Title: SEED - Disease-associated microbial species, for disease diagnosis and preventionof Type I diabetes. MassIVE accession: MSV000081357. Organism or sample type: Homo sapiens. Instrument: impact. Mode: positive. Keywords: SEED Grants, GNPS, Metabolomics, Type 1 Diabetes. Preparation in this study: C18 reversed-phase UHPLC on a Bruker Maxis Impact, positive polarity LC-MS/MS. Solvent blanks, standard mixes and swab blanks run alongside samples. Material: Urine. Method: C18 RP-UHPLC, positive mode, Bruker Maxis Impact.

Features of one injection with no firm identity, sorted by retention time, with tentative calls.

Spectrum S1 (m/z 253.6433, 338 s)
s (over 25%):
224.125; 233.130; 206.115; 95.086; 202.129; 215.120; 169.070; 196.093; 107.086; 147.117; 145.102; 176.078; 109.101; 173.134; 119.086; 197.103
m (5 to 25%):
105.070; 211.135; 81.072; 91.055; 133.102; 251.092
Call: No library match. No formula scored well.

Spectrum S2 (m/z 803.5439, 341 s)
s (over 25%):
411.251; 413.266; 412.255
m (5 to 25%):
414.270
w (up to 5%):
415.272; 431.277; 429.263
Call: Tentative composition C48H76NaO8+. A better scan would help confirm this.

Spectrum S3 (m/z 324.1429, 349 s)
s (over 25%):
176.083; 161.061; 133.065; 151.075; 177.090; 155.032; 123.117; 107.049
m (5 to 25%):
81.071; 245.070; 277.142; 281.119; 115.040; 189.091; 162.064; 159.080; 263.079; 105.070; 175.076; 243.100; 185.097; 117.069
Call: Tentative composition C14H23NNaO6+. This spectrum alone may not be enough to confirm it.
Peaks: 81.071 C6H9+ | 105.070 C8H9+ | 107.049 C7H7O+ | 115.040 C8H5N+• | 117.069 C9H9+ | 123.117 C9H15+ | 133.065 C9H9O+ | 151.075 C9H11O2+ | 155.032 C5H8NaO4+ | 159.080 C11H11O+ | 175.076 C11H11O2+ | 176.083 C11H12O2+• | 177.090 C11H13O2+ | 189.091 C12H13O2+

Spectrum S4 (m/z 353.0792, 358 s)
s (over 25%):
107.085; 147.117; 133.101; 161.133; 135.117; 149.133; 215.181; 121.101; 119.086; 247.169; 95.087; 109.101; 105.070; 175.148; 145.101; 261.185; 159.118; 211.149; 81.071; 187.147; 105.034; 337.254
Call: Tentative composition C18H18KO5+. A better scan would help confirm this.

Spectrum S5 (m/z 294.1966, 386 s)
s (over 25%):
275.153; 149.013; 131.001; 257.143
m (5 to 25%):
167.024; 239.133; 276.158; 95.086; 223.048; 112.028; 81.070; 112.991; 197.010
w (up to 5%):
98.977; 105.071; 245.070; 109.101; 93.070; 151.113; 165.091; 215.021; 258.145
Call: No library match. No formula scored well. Low-mass fragments fit 95.086 C7H11+, 81.070 C6H9+.

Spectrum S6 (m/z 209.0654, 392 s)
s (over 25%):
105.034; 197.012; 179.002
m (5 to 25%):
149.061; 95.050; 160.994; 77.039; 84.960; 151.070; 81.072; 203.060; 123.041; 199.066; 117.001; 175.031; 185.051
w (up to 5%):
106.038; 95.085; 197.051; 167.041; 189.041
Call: Possibly a dimer of the ion at 105.034. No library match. No formula scored well. Low-mass fragments fit 95.050 C6H7O+, 77.039 C6H5+.

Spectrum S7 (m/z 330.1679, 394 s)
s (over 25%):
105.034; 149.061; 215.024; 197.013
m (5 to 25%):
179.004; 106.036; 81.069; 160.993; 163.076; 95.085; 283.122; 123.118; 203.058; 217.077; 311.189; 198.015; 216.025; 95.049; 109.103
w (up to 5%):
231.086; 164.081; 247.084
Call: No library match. No formula scored well. Low-mass fragments fit 123.118 C9H15+, 95.085 C7H11+, 81.069 C6H9+.

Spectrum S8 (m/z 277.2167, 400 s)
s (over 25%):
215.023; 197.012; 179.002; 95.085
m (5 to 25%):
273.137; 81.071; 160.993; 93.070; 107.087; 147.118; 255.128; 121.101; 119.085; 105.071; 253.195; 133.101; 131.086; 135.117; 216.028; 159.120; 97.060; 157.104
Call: Tentative composition C18H29O2+. Some main peaks are unassigned, so the spectrum may be mixed.
